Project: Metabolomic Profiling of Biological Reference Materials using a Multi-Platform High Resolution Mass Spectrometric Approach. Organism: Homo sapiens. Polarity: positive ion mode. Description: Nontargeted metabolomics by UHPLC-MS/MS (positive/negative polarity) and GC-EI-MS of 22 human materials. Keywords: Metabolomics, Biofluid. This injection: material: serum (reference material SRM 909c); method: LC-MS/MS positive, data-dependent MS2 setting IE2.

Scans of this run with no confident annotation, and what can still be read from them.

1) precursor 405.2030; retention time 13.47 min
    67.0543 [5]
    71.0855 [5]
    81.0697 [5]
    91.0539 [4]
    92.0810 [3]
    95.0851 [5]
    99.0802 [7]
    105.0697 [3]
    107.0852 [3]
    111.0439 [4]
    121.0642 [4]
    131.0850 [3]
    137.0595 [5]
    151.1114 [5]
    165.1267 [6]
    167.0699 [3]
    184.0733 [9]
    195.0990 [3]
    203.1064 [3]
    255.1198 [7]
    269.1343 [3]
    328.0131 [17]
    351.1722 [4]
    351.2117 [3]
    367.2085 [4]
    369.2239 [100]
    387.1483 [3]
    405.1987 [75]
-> Tentative composition C20H34ClO6+. Another ion of the same compound would help confirm this.

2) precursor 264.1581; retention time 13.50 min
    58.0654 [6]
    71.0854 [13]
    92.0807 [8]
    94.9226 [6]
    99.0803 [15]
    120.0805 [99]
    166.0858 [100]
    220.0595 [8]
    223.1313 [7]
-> [M+H]+ of C15H21NO3; a weak lead is 2-(4-methylpentanoylamino)-3-phenylpropanoic acid, CC(C)CCC(=O)NC(Cc1ccccc1)C(=O)O or something close to it. Likely class: Carboxylic acids and derivatives. (p = 0.51).
Peak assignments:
  m/z 58.0654 C3H8N+
  m/z 71.0854 C5H11+
  m/z 99.0803 C6H11O+
  m/z 120.0805 C8H10N+
  m/z 166.0858 C9H12NO2+ loss of C6H10O
Structure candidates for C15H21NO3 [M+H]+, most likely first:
  Phe-C6:0, CCCCCC(=O)NC(Cc1ccccc1)C(=O)O (0.10)
  2-(4-methylpentanoylamino)-3-phenylpropanoic acid, CC(C)CCC(=O)NC(Cc1ccccc1)C(=O)O (0.07)
  other (0.83)

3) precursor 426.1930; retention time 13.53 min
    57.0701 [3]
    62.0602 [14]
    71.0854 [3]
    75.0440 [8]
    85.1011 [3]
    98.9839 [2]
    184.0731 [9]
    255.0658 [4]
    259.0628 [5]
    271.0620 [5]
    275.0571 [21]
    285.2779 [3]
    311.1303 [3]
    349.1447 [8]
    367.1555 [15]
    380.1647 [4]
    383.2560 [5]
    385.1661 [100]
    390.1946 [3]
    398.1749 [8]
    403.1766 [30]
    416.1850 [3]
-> By mass alone: 75.0440 C3H7O2+, 62.0602 C2H8NO+.

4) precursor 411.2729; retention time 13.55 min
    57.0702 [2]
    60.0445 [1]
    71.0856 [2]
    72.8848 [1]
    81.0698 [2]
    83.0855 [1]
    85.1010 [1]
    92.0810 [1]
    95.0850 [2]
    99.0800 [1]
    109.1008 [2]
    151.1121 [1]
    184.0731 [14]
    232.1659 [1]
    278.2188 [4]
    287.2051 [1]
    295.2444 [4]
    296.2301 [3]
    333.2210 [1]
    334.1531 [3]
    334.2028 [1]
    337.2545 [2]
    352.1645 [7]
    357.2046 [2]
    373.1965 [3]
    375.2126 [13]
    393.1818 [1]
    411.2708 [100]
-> By mass alone: 151.1121 C10H15O+, 109.1008 C8H13+, 95.0850 C7H11+, 85.1010 C6H13+, 83.0855 C6H11+, 81.0698 C6H9+, 71.0856 C5H11+, 60.0445 C2H6NO+, 57.0702 C4H9+.

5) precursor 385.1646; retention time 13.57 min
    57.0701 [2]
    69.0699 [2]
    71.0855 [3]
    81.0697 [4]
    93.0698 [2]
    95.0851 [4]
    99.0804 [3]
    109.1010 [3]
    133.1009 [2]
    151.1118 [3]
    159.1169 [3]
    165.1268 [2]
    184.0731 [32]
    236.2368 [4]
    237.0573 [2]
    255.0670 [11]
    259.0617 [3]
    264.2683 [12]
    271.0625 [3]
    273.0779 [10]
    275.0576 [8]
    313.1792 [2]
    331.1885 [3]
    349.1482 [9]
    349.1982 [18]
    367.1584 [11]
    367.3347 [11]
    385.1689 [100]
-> By mass alone: 159.1169 C12H15+, 151.1118 C10H15O+, 133.1009 C10H13+, 109.1010 C8H13+, 99.0804 C6H11O+, 95.0851 C7H11+, 93.0698 C7H9+, 81.0697 C6H9+, 71.0855 C5H11+, 69.0699 C5H9+, 57.0701 C4H9+.

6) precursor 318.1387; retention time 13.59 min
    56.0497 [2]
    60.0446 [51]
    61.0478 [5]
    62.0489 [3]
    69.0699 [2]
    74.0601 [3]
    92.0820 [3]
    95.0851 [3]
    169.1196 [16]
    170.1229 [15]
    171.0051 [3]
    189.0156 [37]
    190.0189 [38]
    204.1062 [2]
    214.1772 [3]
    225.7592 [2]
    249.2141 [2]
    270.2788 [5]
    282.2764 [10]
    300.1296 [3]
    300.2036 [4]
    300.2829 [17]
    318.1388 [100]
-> Tentative composition C16H22NaO5+. The selected precursor is its M+1 isotope peak.

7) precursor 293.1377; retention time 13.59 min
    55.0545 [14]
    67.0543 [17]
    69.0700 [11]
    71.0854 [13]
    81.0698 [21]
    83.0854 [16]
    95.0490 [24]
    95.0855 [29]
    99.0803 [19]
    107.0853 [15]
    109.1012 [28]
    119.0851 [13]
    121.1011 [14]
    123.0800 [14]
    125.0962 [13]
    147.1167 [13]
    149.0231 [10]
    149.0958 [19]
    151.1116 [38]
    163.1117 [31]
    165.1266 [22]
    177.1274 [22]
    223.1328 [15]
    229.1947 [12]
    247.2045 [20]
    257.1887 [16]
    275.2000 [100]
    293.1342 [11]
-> Tentative composition C16H21O5+. (p = 0.82).
Peak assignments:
  m/z 55.0545 C4H7+
  m/z 67.0543 C5H7+
  m/z 69.0700 C5H9+
  m/z 71.0854 C5H11+
  m/z 81.0698 C6H9+
  m/z 83.0854 C6H11+
  m/z 95.0490 C6H7O+
  m/z 95.0855 C7H11+
  m/z 99.0803 C6H11O+
  m/z 107.0853 C8H11+
  m/z 109.1012 C8H13+
  m/z 119.0851 C9H11+
  m/z 121.1011 C9H13+
  m/z 123.0800 C8H11O+
  m/z 125.0962 C8H13O+
  m/z 147.1167 C11H15+
  m/z 149.0231 C8H5O3+
  m/z 149.0958 C10H13O+
  m/z 151.1116 C10H15O+
  m/z 163.1117 C11H15O+
  m/z 165.1266 C11H17O+
  m/z 177.1274 C12H17O+
  m/z 223.1328 C13H19O3+ loss of C3H2O2

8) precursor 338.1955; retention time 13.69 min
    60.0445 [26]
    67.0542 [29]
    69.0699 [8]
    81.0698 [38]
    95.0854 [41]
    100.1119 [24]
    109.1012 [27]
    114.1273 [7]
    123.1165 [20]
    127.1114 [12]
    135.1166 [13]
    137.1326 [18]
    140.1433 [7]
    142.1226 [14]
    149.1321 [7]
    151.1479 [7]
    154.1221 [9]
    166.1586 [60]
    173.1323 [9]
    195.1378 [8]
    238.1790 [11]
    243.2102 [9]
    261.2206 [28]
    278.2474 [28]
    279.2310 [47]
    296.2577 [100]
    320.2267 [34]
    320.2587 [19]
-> Tentative composition C18H28NO5+. (p = 0.61).
Peak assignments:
  m/z 67.0542 C5H7+
  m/z 69.0699 C5H9+
  m/z 81.0698 C6H9+
  m/z 95.0854 C7H11+
  m/z 109.1012 C8H13+
  m/z 123.1165 C9H15+
  m/z 127.1114 C8H15O+
  m/z 135.1166 C10H15+
  m/z 137.1326 C10H17+
  m/z 149.1321 C11H17+
  m/z 151.1479 C11H19+
  m/z 154.1221 C9H16NO+
  m/z 166.1586 C11H20N+
  m/z 173.1323 C13H17+
  m/z 195.1378 C12H19O2+
  m/z 238.1790 C14H24NO2+

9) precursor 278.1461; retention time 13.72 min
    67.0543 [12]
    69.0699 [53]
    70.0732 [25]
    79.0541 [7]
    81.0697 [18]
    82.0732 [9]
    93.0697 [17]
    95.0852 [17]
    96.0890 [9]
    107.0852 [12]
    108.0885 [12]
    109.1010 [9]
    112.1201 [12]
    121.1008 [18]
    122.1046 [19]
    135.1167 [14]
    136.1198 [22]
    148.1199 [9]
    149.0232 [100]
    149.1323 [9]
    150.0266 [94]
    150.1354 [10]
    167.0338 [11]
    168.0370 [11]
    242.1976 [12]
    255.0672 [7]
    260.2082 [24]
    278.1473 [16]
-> The ion is C16H21O4+. The selected precursor is its M+1 isotope peak. (p = 0.91)

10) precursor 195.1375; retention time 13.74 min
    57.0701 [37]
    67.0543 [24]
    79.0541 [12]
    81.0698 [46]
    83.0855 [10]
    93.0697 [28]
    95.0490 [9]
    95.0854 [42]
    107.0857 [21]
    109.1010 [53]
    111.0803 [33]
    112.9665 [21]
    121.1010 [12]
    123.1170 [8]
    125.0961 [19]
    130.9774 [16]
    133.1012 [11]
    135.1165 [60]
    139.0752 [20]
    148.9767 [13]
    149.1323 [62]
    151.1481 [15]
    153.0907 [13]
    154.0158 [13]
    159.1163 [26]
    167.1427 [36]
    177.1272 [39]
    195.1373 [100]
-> The ion is C12H19O2+. This scan alone may not settle the call. (p = 0.98).
Peak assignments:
  m/z 57.0701 C4H9+
  m/z 67.0543 C5H7+
  m/z 79.0541 C6H7+
  m/z 81.0698 C6H9+
  m/z 83.0855 C6H11+
  m/z 93.0697 C7H9+
  m/z 95.0490 C6H7O+
  m/z 95.0854 C7H11+
  m/z 107.0857 C8H11+ loss of C4H8O2
  m/z 109.1010 C8H13+ loss of C4H6O2
  m/z 111.0803 C7H11O+ loss of C5H8O
  m/z 121.1010 C9H13+ loss of C3H6O2
  m/z 123.1170 C9H15+ loss of C3H4O2
  m/z 125.0961 C8H13O+ loss of C4H6O
  m/z 133.1012 C10H13+ loss of C2H6O2
  m/z 135.1165 C10H15+ loss of C2H4O2
  m/z 139.0752 C8H11O2+ loss of C4H8
  m/z 149.1323 C11H17+ loss of CH2O2
  m/z 151.1481 C11H19+ loss of CO2
  m/z 153.0907 C9H13O2+ loss of C3H6
  m/z 159.1163 C12H15+ loss of 2 H2O
  m/z 167.1427 C11H19O+ loss of CO
  m/z 177.1272 C12H17O+ loss of H2O
  m/z 195.1373 C12H19O2+ precursor

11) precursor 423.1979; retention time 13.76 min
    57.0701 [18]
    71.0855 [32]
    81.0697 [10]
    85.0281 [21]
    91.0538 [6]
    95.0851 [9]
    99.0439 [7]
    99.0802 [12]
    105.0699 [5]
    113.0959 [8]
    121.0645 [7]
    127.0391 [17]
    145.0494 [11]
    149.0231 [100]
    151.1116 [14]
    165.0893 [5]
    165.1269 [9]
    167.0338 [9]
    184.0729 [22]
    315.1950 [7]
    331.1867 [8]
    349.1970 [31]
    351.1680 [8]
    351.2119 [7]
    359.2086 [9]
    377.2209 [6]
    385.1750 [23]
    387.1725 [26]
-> Tentative composition C20H32NaO8+. (p = 0.59).
Peak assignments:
  m/z 57.0701 C4H9+
  m/z 71.0855 C5H11+
  m/z 81.0697 C6H9+
  m/z 85.0281 C4H5O2+
  m/z 91.0538 C7H7+
  m/z 95.0851 C7H11+
  m/z 99.0439 C5H7O2+
  m/z 99.0802 C6H11O+
  m/z 105.0699 C8H9+
  m/z 113.0959 C7H13O+
  m/z 121.0645 C8H9O+
  m/z 127.0391 C6H7O3+
  m/z 145.0494 C6H9O4+
  m/z 149.0231 C8H5O3+
  m/z 151.1116 C10H15O+
  m/z 165.0893 C8H14NaO2+
  m/z 165.1269 C11H17O+
  m/z 167.0338 C8H7O4+
  m/z 184.0729 C9H12O4+•
  m/z 331.1867 C18H28NaO4+ loss of C2H4O4
  m/z 349.1970 C18H30NaO5+ loss of C2H2O3

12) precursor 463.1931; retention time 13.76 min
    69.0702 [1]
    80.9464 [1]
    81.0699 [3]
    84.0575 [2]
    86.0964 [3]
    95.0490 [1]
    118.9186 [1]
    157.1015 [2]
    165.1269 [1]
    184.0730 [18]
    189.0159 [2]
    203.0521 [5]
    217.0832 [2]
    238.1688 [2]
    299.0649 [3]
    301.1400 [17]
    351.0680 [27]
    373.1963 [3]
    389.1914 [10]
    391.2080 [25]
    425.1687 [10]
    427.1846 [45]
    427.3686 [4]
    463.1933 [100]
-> Neutral losses: C6H10O5 to 301.1400. By mass alone: 86.0964 C5H12N+, 81.0699 C6H9+.

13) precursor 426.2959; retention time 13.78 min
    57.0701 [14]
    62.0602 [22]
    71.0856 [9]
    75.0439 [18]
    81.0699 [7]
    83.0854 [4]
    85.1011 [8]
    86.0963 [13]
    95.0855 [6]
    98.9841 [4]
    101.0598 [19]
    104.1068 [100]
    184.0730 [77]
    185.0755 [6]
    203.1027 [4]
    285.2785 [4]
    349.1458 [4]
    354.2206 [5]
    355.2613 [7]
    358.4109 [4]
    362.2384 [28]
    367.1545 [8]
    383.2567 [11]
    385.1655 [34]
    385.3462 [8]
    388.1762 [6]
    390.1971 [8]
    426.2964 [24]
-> Tentatively the lipid LPC O-12:0 (C20H44NO6P, [M+H]+). (p = 0.56).
Peak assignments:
  m/z 57.0701 C4H9+
  m/z 62.0602 C2H8NO+
  m/z 71.0856 C5H11+
  m/z 75.0439 C3H7O2+
  m/z 81.0699 C6H9+
  m/z 83.0854 C6H11+
  m/z 85.1011 C6H13+
  m/z 86.0963 C5H12N+
  m/z 95.0855 C7H11+
  m/z 101.0598 C5H9O2+
  m/z 104.1068 C5H14NO+
  m/z 184.0730 C5H15NO4P+
  m/z 355.2613 C17H40O5P+ loss of C3H5NO
  m/z 383.2567 C18H40O6P+ loss of C2H5N
  m/z 426.2964 C20H45NO6P+ precursor

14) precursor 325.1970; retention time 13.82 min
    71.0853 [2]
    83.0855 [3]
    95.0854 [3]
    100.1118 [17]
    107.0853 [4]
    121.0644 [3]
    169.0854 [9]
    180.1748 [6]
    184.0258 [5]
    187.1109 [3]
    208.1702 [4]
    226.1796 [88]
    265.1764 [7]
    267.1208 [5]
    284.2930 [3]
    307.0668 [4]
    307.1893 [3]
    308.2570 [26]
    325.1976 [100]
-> By mass alone: 100.1118 C6H14N+.

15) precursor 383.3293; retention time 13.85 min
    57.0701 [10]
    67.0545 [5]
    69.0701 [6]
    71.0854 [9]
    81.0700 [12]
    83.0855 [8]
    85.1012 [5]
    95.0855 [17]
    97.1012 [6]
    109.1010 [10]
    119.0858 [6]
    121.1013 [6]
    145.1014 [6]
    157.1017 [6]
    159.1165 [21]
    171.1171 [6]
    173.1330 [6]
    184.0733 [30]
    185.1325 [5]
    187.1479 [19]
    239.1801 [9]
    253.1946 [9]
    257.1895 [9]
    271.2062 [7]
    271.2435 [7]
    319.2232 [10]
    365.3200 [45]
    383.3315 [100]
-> Neutral losses: H2O to 365.3200. By mass alone: 173.1330 C13H17+, 171.1171 C13H15+, 159.1165 C12H15+, 157.1017 C12H13+, 145.1014 C11H13+, 121.1013 C9H13+, 119.0858 C9H11+, 109.1010 C8H13+, 97.1012 C7H13+, 95.0855 C7H11+, 85.1012 C6H13+, 83.0855 C6H11+, 81.0700 C6H9+, 71.0854 C5H11+, 69.0701 C5H9+, 67.0545 C5H7+, 57.0701 C4H9+.

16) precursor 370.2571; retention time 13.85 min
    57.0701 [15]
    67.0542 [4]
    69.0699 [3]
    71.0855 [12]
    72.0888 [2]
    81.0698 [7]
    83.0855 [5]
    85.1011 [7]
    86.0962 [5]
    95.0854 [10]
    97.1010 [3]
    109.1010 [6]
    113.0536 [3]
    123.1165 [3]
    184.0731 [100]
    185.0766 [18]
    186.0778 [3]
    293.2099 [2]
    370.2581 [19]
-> By mass alone: 109.1010 C8H13+, 95.0854 C7H11+, 86.0962 C5H12N+, 85.1011 C6H13+, 83.0855 C6H11+, 81.0698 C6H9+, 71.0855 C5H11+, 57.0701 C4H9+.

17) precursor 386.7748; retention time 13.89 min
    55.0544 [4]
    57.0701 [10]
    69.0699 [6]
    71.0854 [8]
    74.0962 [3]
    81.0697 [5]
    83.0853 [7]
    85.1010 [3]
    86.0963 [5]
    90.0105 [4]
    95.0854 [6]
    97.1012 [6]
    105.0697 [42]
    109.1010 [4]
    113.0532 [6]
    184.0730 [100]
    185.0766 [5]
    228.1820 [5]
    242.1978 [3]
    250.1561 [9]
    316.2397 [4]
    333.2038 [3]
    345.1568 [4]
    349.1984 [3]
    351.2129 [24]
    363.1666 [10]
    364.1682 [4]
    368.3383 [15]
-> By mass alone: 105.0697 C8H9+, 97.1012 C7H13+, 95.0854 C7H11+, 86.0963 C5H12N+, 83.0853 C6H11+, 71.0854 C5H11+, 69.0699 C5H9+, 57.0701 C4H9+.

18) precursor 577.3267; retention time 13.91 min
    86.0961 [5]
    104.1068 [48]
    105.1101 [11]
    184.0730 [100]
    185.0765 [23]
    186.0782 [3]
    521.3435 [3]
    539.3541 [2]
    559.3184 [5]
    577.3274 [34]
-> Ranked ion formulas (unconfirmed): C34H45N2O6+ (77% of fragment height). If right, neutral C34H44N2O6, [M+H]+. Assuming C34H45N2O6+: peaks explained: 559.3184 C34H43N2O5+, 104.1068 C5H14NO+, 86.0961 C5H12N+.

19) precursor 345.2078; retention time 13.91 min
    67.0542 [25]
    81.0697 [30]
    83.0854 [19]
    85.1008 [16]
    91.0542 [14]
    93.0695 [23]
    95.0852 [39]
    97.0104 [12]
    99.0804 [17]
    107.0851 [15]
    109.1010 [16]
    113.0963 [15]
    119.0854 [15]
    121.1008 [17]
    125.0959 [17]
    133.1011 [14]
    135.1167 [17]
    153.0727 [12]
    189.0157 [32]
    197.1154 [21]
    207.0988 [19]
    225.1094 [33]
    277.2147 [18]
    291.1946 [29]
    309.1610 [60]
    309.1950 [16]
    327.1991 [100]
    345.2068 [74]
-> By mass alone: 135.1167 C10H15+, 133.1011 C10H13+, 125.0959 C8H13O+, 121.1008 C9H13+, 119.0854 C9H11+, 113.0963 C7H13O+, 109.1010 C8H13+, 107.0851 C8H11+, 99.0804 C6H11O+, 95.0852 C7H11+, 93.0695 C7H9+, 91.0542 C7H7+, 85.1008 C6H13+, 83.0854 C6H11+, 81.0697 C6H9+, 67.0542 C5H7+.
